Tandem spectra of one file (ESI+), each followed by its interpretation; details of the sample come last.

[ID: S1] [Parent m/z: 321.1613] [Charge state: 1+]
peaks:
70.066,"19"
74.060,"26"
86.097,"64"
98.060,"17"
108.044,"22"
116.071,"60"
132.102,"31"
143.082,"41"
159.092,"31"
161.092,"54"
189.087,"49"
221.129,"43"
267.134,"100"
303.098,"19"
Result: Small ions: 159.092 C10H11N2+, 116.071 C5H10NO2+, 86.097 C5H12N+, 74.060 C3H8NO+, 70.066 C4H8N+. Often a marker: 159.092 (tryptophan immonium), 86.097 (leucine or isoleucine immonium), 70.066 (proline immonium); isomers are possible. No confident formula. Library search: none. Retention time: 54 s.

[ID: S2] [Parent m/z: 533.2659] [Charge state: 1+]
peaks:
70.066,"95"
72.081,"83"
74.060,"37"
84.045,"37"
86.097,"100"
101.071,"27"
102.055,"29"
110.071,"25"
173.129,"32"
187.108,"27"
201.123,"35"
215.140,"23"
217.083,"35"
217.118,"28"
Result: Small ions: 102.055 C4H8NO2+, 101.071 C4H9N2O+, 86.097 C5H12N+, 84.045 C4H6NO+, 74.060 C3H8NO+, 72.081 C4H10N+, 70.066 C4H8N+. Often a marker: 86.097 (leucine or isoleucine immonium), 84.045 (glutamate or glutamine fragment), 70.066 (proline immonium); isomers are possible. No confident formula. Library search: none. Retention time: 83 s.

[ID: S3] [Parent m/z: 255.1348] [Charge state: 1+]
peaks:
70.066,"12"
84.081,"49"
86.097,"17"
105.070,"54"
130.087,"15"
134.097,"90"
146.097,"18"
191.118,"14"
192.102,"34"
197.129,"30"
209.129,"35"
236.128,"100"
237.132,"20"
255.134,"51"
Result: The ion is C12H19N2O4+. Likely class: Carboxylic acids and derivatives. This scan alone may not settle the call. Estimated probability 0.93. Retention time: 64 s.
Assigned peaks: 70.066 C4H8N+; 84.081 C5H10N+; 86.097 C5H12N+; 105.070 C8H9+; 130.087 C6H12NO2+; 134.097 C9H12N+; 146.097 C10H12N+; 191.118 C11H15N2O+ (CH2O2 + H2O lost); 192.102 C11H14NO2+ (CH5NO2 lost); 197.129 C10H17N2O2+ (C2H2O2 lost); 209.129 C11H17N2O2+ (CH2O2 lost); 255.134 C12H19N2O4+ precursor

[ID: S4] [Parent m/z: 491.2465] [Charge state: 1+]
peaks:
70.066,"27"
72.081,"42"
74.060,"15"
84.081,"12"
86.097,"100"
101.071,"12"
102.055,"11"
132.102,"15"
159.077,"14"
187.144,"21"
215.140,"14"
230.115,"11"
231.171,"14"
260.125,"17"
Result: Small ions: 102.055 C4H8NO2+, 101.071 C4H9N2O+, 86.097 C5H12N+, 84.081 C5H10N+, 74.060 C3H8NO+, 72.081 C4H10N+, 70.066 C4H8N+. Often a marker: 86.097 (leucine or isoleucine immonium), 70.066 (proline immonium); isomers are possible. No confident formula. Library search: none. Retention time: 54 s.

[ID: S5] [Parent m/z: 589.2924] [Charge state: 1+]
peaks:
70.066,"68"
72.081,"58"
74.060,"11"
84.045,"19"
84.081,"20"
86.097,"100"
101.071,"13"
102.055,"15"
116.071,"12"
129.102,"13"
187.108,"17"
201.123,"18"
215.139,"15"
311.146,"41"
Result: Best ion formula, uncertain: C23H41N8O10+. The call may need more than this one scan. Estimated probability 0.54. Retention time: 122 s.
Assigned peaks: 70.066 C4H8N+; 72.081 C4H10N+; 74.060 C3H8NO+; 84.045 C4H6NO+; 84.081 C5H10N+; 86.097 C5H12N+; 101.071 C4H9N2O+; 102.055 C4H8NO2+; 116.071 C5H10NO2+; 129.102 C6H13N2O+; 187.108 C8H15N2O3+; 201.123 C9H17N2O3+; 215.139 C10H19N2O3+

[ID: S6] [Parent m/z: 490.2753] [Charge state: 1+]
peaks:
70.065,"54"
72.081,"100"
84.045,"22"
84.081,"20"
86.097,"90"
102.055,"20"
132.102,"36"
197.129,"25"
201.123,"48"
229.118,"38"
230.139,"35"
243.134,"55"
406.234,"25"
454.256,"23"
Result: Ion C22H40N3O9+, likely [M+H]+ of C22H39N3O9; structure open. This scan alone may not settle the call. Estimated probability 0.76. Retention time: 113 s.
Assigned peaks: 70.065 C4H8N+; 72.081 C4H10N+; 84.045 C4H6NO+; 84.081 C5H10N+; 86.097 C5H12N+; 102.055 C4H8NO2+; 132.102 C6H14NO2+; 197.129 C10H17N2O2+; 201.123 C9H17N2O3+; 229.118 C10H17N2O4+; 230.139 C11H20NO4+; 243.134 C11H19N2O4+; 406.234 C21H32N3O5+ (CH8O4 lost); 454.256 C22H36N3O7+ (2 H2O lost)

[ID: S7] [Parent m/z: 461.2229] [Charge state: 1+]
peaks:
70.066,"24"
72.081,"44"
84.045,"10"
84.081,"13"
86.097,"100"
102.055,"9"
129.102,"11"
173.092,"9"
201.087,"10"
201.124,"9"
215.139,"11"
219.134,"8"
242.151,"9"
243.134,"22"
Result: Ion C19H33N4O9+, likely [M+H]+ of C19H32N4O9; structure open. Likely class: Polypeptides. Estimated probability 0.90. Retention time: 97 s.
Assigned peaks: 70.066 C4H8N+; 72.081 C4H10N+; 84.045 C4H6NO+; 84.081 C5H10N+; 86.097 C5H12N+; 102.055 C4H8NO2+; 129.102 C6H13N2O+; 173.092 C7H13N2O3+; 201.087 C8H13N2O4+; 201.124 C9H17N2O3+; 215.139 C10H19N2O3+; 219.134 C9H19N2O4+; 242.151 C11H20N3O3+; 243.134 C11H19N2O4+

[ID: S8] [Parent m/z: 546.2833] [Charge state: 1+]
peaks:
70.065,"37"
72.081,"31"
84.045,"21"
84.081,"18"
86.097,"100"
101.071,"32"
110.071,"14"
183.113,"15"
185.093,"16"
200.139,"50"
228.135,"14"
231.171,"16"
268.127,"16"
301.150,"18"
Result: Ion C22H40N7O9+, likely [M+H]+ of C22H39N7O9; structure open. Estimated probability 0.89. Retention time: 46 s.
Assigned peaks: 70.065 C4H8N+; 72.081 C4H10N+; 84.045 C4H6NO+; 84.081 C5H10N+; 86.097 C5H12N+; 101.071 C4H9N2O+; 110.071 C5H8N3+; 183.113 C9H15N2O2+; 185.093 C8H13N2O3+; 200.139 C9H18N3O2+; 228.135 C10H18N3O3+; 231.171 C11H23N2O3+

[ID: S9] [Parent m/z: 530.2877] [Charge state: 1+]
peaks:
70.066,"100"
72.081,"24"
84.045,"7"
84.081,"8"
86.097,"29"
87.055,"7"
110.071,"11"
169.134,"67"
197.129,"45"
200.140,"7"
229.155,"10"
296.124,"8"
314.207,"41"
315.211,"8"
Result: Small ions: 87.055 C3H7N2O+, 86.097 C5H12N+, 84.081 C5H10N+, 84.045 C4H6NO+, 72.081 C4H10N+, 70.066 C4H8N+. Often a marker: 86.097 (leucine or isoleucine immonium), 70.066 (proline immonium); isomers are possible. No confident formula. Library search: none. Retention time: 114 s.

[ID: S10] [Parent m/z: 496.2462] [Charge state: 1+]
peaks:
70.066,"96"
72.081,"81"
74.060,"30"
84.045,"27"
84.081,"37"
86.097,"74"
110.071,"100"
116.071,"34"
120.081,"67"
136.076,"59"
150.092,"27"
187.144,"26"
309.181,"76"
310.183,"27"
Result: Small ions: 116.071 C5H10NO2+, 86.097 C5H12N+, 84.081 C5H10N+, 84.045 C4H6NO+, 74.060 C3H8NO+, 72.081 C4H10N+, 70.066 C4H8N+. Often a marker: 86.097 (leucine or isoleucine immonium), 84.081 (lysine or pipecolate immonium), 84.045 (glutamate or glutamine fragment); isomers are possible. No confident formula. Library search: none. Retention time: 85 s.

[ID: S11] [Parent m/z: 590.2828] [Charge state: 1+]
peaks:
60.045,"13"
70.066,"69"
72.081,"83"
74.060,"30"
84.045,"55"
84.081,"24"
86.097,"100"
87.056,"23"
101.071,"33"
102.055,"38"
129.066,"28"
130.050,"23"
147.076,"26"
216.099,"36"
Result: Small ions: 147.076 C5H11N2O3+, 130.050 C5H8NO3+, 102.055 C4H8NO2+, 101.071 C4H9N2O+, 87.056 C3H7N2O+, 86.097 C5H12N+, 84.081 C5H10N+, 84.045 C4H6NO+, 74.060 C3H8NO+, 72.081 C4H10N+, 70.066 C4H8N+, 60.045 C2H6NO+. Often a marker: 86.097 (leucine or isoleucine immonium), 84.081 (lysine or pipecolate immonium), 84.045 (glutamate or glutamine fragment); isomers are possible. No confident formula. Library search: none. Retention time: 80 s.

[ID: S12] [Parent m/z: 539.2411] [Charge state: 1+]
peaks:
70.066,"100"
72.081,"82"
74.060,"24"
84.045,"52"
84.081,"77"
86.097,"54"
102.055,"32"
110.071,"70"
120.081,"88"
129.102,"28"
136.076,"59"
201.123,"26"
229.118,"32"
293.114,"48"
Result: Small ions: 102.055 C4H8NO2+, 86.097 C5H12N+, 84.081 C5H10N+, 84.045 C4H6NO+, 74.060 C3H8NO+, 72.081 C4H10N+, 70.066 C4H8N+. Often a marker: 86.097 (leucine or isoleucine immonium), 84.081 (lysine or pipecolate immonium), 84.045 (glutamate or glutamine fragment); isomers are possible. No confident formula. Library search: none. Retention time: 86 s.

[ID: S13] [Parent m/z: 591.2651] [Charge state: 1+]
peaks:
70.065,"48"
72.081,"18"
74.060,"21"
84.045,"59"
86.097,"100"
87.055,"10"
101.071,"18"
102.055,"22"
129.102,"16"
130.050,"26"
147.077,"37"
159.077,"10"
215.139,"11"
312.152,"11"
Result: Small ions: 130.050 C5H8NO3+, 102.055 C4H8NO2+, 101.071 C4H9N2O+, 87.055 C3H7N2O+, 86.097 C5H12N+, 84.045 C4H6NO+, 74.060 C3H8NO+, 72.081 C4H10N+, 70.065 C4H8N+. Often a marker: 86.097 (leucine or isoleucine immonium), 84.045 (glutamate or glutamine fragment), 70.065 (proline immonium); isomers are possible. No confident formula. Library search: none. Retention time: 69 s.

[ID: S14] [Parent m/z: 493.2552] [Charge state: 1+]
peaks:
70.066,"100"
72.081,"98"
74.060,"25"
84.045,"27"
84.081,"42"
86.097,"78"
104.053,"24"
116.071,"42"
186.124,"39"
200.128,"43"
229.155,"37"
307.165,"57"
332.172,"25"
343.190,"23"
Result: Small ions: 116.071 C5H10NO2+, 86.097 C5H12N+, 84.081 C5H10N+, 84.045 C4H6NO+, 74.060 C3H8NO+, 72.081 C4H10N+, 70.066 C4H8N+. Often a marker: 86.097 (leucine or isoleucine immonium), 84.081 (lysine or pipecolate immonium), 84.045 (glutamate or glutamine fragment); isomers are possible. No confident formula. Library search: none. Retention time: 93 s.

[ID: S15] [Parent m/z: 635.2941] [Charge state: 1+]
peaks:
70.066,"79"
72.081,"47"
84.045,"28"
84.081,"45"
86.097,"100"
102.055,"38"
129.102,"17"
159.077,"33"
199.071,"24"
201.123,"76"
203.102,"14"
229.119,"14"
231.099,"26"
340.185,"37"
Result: Small ions: 102.055 C4H8NO2+, 86.097 C5H12N+, 84.081 C5H10N+, 84.045 C4H6NO+, 72.081 C4H10N+, 70.066 C4H8N+. Often a marker: 86.097 (leucine or isoleucine immonium), 84.081 (lysine or pipecolate immonium), 84.045 (glutamate or glutamine fragment); isomers are possible. No confident formula. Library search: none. Retention time: 89 s.

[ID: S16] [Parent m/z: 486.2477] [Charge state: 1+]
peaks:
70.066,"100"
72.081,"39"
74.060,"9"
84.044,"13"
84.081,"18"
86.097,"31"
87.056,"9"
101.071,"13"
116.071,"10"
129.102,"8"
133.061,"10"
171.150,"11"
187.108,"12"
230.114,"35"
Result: Small ions: 116.071 C5H10NO2+, 101.071 C4H9N2O+, 87.056 C3H7N2O+, 86.097 C5H12N+, 84.081 C5H10N+, 84.044 C4H6NO+, 74.060 C3H8NO+, 72.081 C4H10N+, 70.066 C4H8N+. Often a marker: 86.097 (leucine or isoleucine immonium), 84.081 (lysine or pipecolate immonium), 70.066 (proline immonium); isomers are possible. No confident formula. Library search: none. Retention time: 86 s.

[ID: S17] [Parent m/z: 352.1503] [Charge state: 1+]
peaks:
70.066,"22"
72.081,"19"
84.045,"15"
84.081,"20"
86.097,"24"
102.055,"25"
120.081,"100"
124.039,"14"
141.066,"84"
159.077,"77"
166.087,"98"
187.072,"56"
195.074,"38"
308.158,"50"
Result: Tentatively Gly-Glu-Phe, NCC(=O)NC(CCC(=O)O)C(=O)NC(Cc1ccccc1)C(=O)O or a related isomer (C16H21N3O6, [M+H]+). Likely class: Carboxylic acids and derivatives. Estimated probability 0.65. Retention time: 90 s.
Chance of each structure for C16H21N3O6 [M+H]+: Gly-Glu-Phe, NCC(=O)NC(CCC(=O)O)C(=O)NC(Cc1ccccc1)C(=O)O 65%; Glu-Gly-Phe, NC(CCC(=O)O)C(=O)NCC(=O)NC(Cc1ccccc1)C(=O)O 4%; none of these 31%
Assigned peaks: 70.066 C4H8N+; 72.081 C4H10N+; 84.045 C4H6NO+; 84.081 C5H10N+; 86.097 C5H12N+; 102.055 C4H8NO2+; 124.039 C6H6NO2+; 141.066 C6H9N2O2+; 159.077 C6H11N2O3+; 166.087 C9H12NO2+; 187.072 C7H11N2O4+

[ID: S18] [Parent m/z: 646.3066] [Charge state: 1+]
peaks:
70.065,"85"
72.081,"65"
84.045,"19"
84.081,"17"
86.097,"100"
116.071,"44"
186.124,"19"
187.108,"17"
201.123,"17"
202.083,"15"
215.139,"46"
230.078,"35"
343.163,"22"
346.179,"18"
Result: Ion C26H44N7O12+, likely [M+H]+ of C26H43N7O12; structure open. Estimated probability 0.88. Retention time: 104 s.
Assigned peaks: 70.065 C4H8N+; 72.081 C4H10N+; 84.045 C4H6NO+; 84.081 C5H10N+; 86.097 C5H12N+; 116.071 C5H10NO2+; 186.124 C8H16N3O2+; 187.108 C8H15N2O3+; 201.123 C9H17N2O3+; 215.139 C10H19N2O3+

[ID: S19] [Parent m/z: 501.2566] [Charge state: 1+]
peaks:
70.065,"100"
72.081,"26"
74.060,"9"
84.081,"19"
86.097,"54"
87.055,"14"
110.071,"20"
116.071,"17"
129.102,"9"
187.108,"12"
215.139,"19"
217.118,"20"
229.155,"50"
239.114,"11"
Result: Small ions: 116.071 C5H10NO2+, 87.055 C3H7N2O+, 86.097 C5H12N+, 84.081 C5H10N+, 74.060 C3H8NO+, 72.081 C4H10N+, 70.065 C4H8N+. Often a marker: 86.097 (leucine or isoleucine immonium), 84.081 (lysine or pipecolate immonium), 70.065 (proline immonium); isomers are possible. No confident formula. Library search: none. Retention time: 104 s.

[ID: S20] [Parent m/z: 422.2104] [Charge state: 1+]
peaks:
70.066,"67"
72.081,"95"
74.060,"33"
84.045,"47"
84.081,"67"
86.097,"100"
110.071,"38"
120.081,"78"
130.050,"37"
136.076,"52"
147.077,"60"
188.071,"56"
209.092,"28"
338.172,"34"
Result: Small ions: 130.050 C5H8NO3+, 86.097 C5H12N+, 84.081 C5H10N+, 84.045 C4H6NO+, 74.060 C3H8NO+, 72.081 C4H10N+, 70.066 C4H8N+. Often a marker: 86.097 (leucine or isoleucine immonium), 84.081 (lysine or pipecolate immonium), 84.045 (glutamate or glutamine fragment); isomers are possible. No confident formula. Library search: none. Retention time: 64 s.

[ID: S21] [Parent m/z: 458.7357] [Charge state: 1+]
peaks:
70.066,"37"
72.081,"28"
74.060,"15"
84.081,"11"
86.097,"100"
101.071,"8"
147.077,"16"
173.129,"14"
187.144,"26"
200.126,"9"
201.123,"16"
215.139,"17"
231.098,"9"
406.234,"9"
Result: Small ions: 101.071 C4H9N2O+, 86.097 C5H12N+, 84.081 C5H10N+, 74.060 C3H8NO+, 72.081 C4H10N+, 70.066 C4H8N+. Often a marker: 86.097 (leucine or isoleucine immonium), 70.066 (proline immonium); isomers are possible. No confident formula. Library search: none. Retention time: 120 s.

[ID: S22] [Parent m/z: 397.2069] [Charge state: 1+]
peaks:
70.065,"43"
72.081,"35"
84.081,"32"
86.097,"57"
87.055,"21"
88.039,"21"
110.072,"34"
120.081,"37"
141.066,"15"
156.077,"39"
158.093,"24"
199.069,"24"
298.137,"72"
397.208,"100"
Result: Best ion formula, uncertain: C18H29N4O6+. The call may need more than this one scan. Estimated probability 0.70. Retention time: 73 s.
Chance of each structure for C18H28N4O6 [M+H]+: CC(C)CC(NC(=O)CNC(=O)C1CCC(=O)N1)C(=O)N1CCCC1C(=O)O (in silico) 9%; CCC(C)C(NC(=O)CNC(=O)C1CCC(=O)N1)C(=O)N1CCCC1C(=O)O (in silico) 4%; none of these 87%
Assigned peaks: 70.065 C4H8N+; 72.081 C4H10N+; 84.081 C5H10N+; 86.097 C5H12N+; 87.055 C3H7N2O+; 88.039 C3H6NO2+; 110.072 C5H8N3+; 141.066 C6H9N2O2+; 156.077 C6H10N3O2+; 158.093 C6H12N3O2+; 397.208 C18H29N4O6+ precursor

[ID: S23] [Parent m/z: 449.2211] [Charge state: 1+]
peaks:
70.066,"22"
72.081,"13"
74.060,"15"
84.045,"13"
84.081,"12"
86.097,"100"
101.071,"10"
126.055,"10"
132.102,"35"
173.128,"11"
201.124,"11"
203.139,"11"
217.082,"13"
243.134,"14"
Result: Best ion formula, uncertain: C18H33N4O9+. This scan alone may not settle the call. Estimated probability 0.68. Retention time: 43 s.
Assigned peaks: 70.066 C4H8N+; 72.081 C4H10N+; 74.060 C3H8NO+; 84.045 C4H6NO+; 84.081 C5H10N+; 86.097 C5H12N+; 101.071 C4H9N2O+; 126.055 C6H8NO2+; 132.102 C6H14NO2+; 173.128 C8H17N2O2+; 201.124 C9H17N2O3+; 203.139 C9H19N2O3+; 217.082 C8H13N2O5+; 243.134 C11H19N2O4+

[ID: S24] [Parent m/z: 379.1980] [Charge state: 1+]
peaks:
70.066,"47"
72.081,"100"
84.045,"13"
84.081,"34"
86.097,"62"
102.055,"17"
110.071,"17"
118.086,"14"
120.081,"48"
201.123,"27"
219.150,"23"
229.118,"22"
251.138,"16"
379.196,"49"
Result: Small ions: 118.086 C5H12NO2+, 102.055 C4H8NO2+, 86.097 C5H12N+, 84.081 C5H10N+, 84.045 C4H6NO+, 72.081 C4H10N+, 70.066 C4H8N+. Often a marker: 86.097 (leucine or isoleucine immonium), 84.081 (lysine or pipecolate immonium), 70.066 (proline immonium); isomers are possible. No confident formula. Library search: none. Retention time: 82 s.

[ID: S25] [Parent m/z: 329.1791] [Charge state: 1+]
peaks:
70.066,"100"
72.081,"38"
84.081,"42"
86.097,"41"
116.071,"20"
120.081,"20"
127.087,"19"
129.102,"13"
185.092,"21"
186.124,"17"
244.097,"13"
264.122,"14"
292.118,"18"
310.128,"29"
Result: Best ion formula, uncertain: C12H26N4NaO5+. Another ion of the same compound would help confirm this. Estimated probability 0.63. Retention time: 44 s.
Assigned peaks: 70.066 C4H8N+; 72.081 C4H10N+; 84.081 C5H10N+; 86.097 C5H12N+; 116.071 C5H10NO2+; 127.087 C6H11N2O+; 129.102 C6H13N2O+; 185.092 C8H13N2O3+; 186.124 C8H16N3O2+

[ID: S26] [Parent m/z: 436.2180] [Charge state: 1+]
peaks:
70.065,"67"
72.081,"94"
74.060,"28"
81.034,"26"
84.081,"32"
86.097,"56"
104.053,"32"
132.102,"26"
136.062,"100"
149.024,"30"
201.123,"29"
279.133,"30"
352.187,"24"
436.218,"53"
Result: Small ions: 86.097 C5H12N+, 84.081 C5H10N+, 74.060 C3H8NO+, 72.081 C4H10N+, 70.065 C4H8N+. Often a marker: 86.097 (leucine or isoleucine immonium), 84.081 (lysine or pipecolate immonium), 70.065 (proline immonium); isomers are possible. No confident formula. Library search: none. Retention time: 76 s.

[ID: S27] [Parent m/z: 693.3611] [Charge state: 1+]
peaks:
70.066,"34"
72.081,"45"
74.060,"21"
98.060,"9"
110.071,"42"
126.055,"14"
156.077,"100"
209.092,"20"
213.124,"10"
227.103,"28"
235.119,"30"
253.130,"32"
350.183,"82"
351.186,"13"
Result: Best ion formula, uncertain: C31H49N8O10+. This scan alone may not settle the call. Estimated probability 0.78. Retention time: 102 s.
Assigned peaks: 70.066 C4H8N+; 72.081 C4H10N+; 74.060 C3H8NO+; 98.060 C5H8NO+; 110.071 C5H8N3+; 126.055 C6H8NO2+; 156.077 C6H10N3O2+; 209.092 C10H13N2O3+; 213.124 C10H17N2O3+

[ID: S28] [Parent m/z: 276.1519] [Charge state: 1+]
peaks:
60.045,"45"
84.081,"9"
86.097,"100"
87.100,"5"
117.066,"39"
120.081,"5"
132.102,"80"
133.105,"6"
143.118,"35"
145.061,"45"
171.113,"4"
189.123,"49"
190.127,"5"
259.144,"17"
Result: Small ions: 86.097 C5H12N+, 84.081 C5H10N+, 60.045 C2H6NO+. Often a marker: 86.097 (leucine or isoleucine immonium); isomers are possible. No confident formula. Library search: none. Retention time: 47 s.

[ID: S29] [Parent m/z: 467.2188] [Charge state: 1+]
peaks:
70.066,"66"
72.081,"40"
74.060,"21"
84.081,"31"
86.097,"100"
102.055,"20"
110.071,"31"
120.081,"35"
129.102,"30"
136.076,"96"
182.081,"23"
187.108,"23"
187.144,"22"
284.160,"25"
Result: Small ions: 102.055 C4H8NO2+, 86.097 C5H12N+, 84.081 C5H10N+, 74.060 C3H8NO+, 72.081 C4H10N+, 70.066 C4H8N+. Often a marker: 86.097 (leucine or isoleucine immonium), 84.081 (lysine or pipecolate immonium), 70.066 (proline immonium); isomers are possible. No confident formula. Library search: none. Retention time: 102 s.

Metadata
Organism or sample type: Mus musculus
Mass spectrometer: Q Exactive
Sample: material: feces; strain: C57BL/6N; method: C18 UHPLC, Q Exactive, positive mode
Title: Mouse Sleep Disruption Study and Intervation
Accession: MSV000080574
